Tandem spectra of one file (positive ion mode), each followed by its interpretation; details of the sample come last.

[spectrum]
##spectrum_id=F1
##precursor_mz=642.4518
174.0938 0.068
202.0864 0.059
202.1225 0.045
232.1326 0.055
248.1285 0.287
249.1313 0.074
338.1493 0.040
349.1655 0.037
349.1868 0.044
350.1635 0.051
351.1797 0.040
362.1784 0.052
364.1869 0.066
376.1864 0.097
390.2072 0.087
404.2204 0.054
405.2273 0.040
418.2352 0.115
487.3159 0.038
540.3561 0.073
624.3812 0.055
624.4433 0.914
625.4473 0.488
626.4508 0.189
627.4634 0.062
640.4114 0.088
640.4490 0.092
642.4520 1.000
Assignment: Formula candidates: C42H60NO4+ 0.88. If right, neutral C42H59NO4, [M+H]+. Under C42H60NO4+: peaks explained: 624.4433 C42H58NO3+, 404.2204 C26H30NO3+, 390.2072 C25H28NO3+, 248.1285 C14H18NO3+, 232.1326 C14H18NO2+, 202.1225 C13H16NO+, 202.0864 C12H12NO2+. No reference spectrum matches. It comes off at 807 s.

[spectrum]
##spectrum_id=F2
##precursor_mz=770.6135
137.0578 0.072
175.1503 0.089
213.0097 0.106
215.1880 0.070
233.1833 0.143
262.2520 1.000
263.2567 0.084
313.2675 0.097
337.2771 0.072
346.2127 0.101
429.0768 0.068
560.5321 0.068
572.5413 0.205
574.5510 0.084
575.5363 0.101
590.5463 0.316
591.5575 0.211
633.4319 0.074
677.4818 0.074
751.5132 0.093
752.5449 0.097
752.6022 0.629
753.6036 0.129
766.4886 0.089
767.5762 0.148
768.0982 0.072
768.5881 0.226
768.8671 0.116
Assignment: Likely formula C44H83NO9 ([M+H]+, ion C44H84NO9+). Estimated probability 0.86. It comes off at 807 s.
Annotated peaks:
752.6022: C44H82NO8+ (loss of H2O)
572.5413: C38H70NO2+ (loss of C6H14O7)
346.2127: C21H30O4+•
262.2520: C18H32N+

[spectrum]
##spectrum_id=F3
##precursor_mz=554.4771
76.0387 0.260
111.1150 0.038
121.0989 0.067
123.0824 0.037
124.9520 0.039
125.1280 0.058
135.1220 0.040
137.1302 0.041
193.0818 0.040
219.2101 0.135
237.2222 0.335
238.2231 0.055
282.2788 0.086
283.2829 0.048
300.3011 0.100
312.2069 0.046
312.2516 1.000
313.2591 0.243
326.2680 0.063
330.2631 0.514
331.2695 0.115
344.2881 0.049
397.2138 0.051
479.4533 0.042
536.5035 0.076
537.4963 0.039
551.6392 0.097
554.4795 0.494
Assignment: Composition C33H64NO5+; not identified further. It comes off at 809 s.

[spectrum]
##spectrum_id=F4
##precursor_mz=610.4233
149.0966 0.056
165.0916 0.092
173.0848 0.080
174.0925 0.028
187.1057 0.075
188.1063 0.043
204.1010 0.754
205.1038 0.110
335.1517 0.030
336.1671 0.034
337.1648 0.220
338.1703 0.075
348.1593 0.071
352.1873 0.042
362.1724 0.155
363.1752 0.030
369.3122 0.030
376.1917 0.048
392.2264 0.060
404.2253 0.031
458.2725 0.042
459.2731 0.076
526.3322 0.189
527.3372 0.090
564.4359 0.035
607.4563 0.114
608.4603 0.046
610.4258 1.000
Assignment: By mass alone: 165.0916 C10H13O2+, 149.0966 C10H13O+. Formula: undetermined. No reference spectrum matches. It comes off at 812 s.

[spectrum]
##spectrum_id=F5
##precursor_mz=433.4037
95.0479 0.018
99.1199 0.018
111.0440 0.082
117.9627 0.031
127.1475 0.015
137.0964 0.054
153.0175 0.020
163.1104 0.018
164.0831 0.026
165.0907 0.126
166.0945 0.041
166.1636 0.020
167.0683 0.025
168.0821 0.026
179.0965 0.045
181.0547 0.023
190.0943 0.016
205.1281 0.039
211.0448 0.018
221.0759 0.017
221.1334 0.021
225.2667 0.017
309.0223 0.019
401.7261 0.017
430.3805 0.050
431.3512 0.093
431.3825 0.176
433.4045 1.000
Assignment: By mass alone: 137.0964 C9H13O+, 127.1475 C9H19+, 111.0440 C6H7O2+. Formula: undetermined. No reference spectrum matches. It comes off at 814 s.

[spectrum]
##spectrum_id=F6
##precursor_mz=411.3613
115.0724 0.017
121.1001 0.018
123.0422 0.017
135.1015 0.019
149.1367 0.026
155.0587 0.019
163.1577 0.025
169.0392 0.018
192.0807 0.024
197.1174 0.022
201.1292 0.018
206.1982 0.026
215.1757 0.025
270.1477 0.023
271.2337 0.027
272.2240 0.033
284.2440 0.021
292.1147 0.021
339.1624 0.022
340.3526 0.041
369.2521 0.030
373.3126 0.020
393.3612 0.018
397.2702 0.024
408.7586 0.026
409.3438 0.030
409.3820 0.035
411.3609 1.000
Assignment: Ion formula probably C29H47O+. Another ion of the same compound would help confirm this. It comes off at 819 s.

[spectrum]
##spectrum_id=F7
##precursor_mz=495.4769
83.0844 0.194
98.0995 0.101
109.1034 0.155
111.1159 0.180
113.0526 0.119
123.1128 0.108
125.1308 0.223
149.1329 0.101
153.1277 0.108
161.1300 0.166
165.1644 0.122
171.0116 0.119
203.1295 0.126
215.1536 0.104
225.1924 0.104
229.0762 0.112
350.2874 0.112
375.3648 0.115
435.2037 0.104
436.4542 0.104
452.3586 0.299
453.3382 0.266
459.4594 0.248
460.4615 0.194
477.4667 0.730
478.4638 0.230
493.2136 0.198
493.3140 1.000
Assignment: Ion formula probably C32H63O3+. Some main peaks are unassigned, so the spectrum may be mixed. It comes off at 820 s.

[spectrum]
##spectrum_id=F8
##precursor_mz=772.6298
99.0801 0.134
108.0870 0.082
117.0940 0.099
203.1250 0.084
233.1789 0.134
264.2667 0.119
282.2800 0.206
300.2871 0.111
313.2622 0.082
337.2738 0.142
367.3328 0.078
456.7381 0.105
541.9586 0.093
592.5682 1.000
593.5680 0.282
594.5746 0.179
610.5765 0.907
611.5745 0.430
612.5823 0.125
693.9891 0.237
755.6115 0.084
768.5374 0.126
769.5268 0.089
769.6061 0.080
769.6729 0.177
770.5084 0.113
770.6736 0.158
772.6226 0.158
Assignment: Likely formula C44H85NO9 ([M+H]+, ion C44H86NO9+). Estimated probability 0.79. It comes off at 823 s.
Annotated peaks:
772.6226: C44H86NO9+ precursor
611.5745: C42H75O2+ (loss of C2H11NO7)
610.5765: C38H76NO4+ (loss of C6H10O5)
592.5682: C38H74NO3+ (loss of C6H12O6)
337.2738: C21H37O3+
282.2800: C18H36NO+
99.0801: C6H11O+

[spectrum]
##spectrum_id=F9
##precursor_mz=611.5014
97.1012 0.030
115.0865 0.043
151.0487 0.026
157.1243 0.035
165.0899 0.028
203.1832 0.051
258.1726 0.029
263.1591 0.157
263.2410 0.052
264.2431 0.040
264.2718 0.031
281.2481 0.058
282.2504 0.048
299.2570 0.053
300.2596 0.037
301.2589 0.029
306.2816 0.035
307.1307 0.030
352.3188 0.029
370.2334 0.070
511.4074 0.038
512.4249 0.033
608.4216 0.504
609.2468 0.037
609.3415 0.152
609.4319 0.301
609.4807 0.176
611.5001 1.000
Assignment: By mass alone: 115.0865 C5H11N2O+, 97.1012 C7H13+. Formula: undetermined. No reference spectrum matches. It comes off at 827 s.

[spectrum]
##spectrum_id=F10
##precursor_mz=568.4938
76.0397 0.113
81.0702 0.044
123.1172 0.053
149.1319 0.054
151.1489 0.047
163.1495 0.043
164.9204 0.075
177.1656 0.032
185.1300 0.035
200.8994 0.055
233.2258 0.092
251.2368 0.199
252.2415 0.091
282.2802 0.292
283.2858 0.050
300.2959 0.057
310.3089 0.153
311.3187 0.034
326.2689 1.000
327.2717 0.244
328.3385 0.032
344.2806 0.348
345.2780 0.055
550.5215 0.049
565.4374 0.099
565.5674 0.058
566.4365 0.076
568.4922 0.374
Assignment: [M+H]+ of C34H65NO5; a weak lead is CC(C)CCCCCCCCCCCC(=O)OC(CCCCCCCCCCCC(C)C)CC(=O)NCC(=O)O or something close to it. Estimated probability 0.55. It comes off at 828 s.
Annotated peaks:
568.4922: C34H66NO5+ precursor
344.2806: C19H38NO4+
326.2689: C19H36NO3+
251.2368: C17H31O+
233.2258: C17H29+
151.1489: C11H19+
149.1319: C11H17+
123.1172: C9H15+
81.0702: C6H9+
76.0397: C2H6NO2+
Chance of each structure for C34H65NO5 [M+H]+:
CC(C)CCCCCCCCCCCC(=O)OC(CCCCCCCCCCCC(C)C)CC(=O)NCC(=O)O: 55%
CCCCCCCCCCCCCCC(CC(=O)NCC(=O)O)OC(=O)CCCCCCCCCCCC(C)C: 5%
other: 40%

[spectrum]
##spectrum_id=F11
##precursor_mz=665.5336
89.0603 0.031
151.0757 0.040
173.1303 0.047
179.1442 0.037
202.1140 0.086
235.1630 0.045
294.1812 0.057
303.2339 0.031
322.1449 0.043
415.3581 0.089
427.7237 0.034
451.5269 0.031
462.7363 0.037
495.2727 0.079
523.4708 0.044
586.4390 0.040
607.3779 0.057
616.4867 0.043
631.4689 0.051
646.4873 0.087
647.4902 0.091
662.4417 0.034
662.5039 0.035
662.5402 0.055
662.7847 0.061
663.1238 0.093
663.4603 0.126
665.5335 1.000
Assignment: By mass alone: 151.0757 C9H11O2+, 89.0603 C4H9O2+. Formula: undetermined. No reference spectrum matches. It comes off at 831 s.

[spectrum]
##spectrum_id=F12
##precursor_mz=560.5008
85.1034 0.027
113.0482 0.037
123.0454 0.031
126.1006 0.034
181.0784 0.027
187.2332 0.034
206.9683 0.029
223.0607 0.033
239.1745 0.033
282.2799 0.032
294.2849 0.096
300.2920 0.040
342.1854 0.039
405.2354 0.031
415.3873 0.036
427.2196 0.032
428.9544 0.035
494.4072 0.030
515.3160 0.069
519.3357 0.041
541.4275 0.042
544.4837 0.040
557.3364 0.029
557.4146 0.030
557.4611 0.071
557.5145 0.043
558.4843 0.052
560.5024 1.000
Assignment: Composition C34H67NNaO3+; not identified further. Another ion of the same compound would help confirm this. It comes off at 833 s.

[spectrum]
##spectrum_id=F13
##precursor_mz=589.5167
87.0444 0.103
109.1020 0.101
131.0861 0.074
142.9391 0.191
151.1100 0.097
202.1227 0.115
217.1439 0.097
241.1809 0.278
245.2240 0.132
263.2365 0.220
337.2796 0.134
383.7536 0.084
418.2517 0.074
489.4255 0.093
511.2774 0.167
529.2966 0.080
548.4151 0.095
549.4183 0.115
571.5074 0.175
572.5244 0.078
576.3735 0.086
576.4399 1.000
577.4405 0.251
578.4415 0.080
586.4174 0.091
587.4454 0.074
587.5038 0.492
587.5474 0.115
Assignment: Ion formula probably C36H70NaO4+. Another ion of the same compound would help confirm this. Some main peaks are unassigned, so the spectrum may be mixed. It comes off at 835 s.

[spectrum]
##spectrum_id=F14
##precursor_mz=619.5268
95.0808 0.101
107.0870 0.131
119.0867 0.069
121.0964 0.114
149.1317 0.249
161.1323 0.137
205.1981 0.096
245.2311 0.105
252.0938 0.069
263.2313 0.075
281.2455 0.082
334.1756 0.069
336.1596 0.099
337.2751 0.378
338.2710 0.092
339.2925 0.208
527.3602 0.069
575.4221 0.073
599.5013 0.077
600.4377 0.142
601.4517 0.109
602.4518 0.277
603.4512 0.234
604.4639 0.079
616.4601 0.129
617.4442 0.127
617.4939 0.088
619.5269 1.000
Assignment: By mass alone: 161.1323 C12H17+. Formula: undetermined. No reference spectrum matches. It comes off at 840 s.

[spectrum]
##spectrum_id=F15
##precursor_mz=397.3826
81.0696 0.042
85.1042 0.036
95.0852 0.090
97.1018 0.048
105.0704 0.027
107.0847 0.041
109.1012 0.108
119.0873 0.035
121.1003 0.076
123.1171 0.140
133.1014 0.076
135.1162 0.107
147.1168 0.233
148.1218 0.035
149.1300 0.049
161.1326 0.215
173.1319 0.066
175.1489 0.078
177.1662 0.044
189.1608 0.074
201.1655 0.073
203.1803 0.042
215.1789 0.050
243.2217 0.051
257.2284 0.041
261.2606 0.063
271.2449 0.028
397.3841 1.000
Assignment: Composition C29H49+; not identified further. A better scan would help confirm this. Estimated probability 0.96. It comes off at 842 s.
Annotated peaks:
397.3841: C29H49+ precursor
215.1789: C16H23+ (loss of C13H26)
203.1803: C15H23+ (loss of C14H26)
175.1489: C13H19+
173.1319: C13H17+
161.1326: C12H17+
147.1168: C11H15+
135.1162: C10H15+
133.1014: C10H13+
123.1171: C9H15+
121.1003: C9H13+
109.1012: C8H13+
107.0847: C8H11+
105.0704: C8H9+
97.1018: C7H13+
95.0852: C7H11+
81.0696: C6H9+

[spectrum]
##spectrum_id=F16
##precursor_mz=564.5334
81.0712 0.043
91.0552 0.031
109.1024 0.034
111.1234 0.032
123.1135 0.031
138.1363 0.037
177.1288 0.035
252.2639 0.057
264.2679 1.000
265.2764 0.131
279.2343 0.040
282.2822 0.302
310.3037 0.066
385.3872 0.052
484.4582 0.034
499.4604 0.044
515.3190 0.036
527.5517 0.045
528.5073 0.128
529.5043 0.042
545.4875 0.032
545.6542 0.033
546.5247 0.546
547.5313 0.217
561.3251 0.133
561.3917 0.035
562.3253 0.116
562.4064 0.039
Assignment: A weak lead: Cer 36:2;O2, C36H69NO3, [M+H]+. The call may need more than this one scan. Estimated probability 0.54. It comes off at 843 s.
Annotated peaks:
546.5247: C36H68NO2+ (loss of H2O)
264.2679: C18H34N+

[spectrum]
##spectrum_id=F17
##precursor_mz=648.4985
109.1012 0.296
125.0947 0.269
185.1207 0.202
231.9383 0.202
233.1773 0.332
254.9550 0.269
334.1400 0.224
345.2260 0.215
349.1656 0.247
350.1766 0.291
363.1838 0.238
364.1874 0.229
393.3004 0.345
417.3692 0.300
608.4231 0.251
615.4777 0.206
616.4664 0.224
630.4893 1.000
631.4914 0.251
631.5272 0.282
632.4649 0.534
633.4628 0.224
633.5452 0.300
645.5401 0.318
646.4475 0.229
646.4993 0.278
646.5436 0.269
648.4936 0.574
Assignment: Neutral losses: H2O to 630.4893. By mass alone: 109.1012 C8H13+. Formula: undetermined. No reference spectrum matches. It comes off at 847 s.

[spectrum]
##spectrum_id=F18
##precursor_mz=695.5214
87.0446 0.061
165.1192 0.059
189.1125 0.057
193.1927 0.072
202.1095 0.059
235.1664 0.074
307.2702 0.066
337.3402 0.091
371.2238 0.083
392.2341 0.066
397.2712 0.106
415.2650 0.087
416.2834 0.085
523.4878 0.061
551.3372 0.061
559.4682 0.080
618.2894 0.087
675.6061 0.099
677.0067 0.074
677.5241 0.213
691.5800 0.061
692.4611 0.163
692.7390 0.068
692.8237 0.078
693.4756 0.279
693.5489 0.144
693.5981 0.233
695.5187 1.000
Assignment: By mass alone: 87.0446 C4H7O2+. Formula: undetermined. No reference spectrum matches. It comes off at 859 s.

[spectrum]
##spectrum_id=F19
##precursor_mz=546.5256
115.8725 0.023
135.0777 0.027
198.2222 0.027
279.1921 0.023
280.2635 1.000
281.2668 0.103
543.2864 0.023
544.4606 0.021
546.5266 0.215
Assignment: Formula candidates: C36H68NO2+ 0.54. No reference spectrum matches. It comes off at 861 s.

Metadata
Organism or sample type: Mus musculus
Instrument: maXis
Data set: CalTech murine model autism study
MassIVE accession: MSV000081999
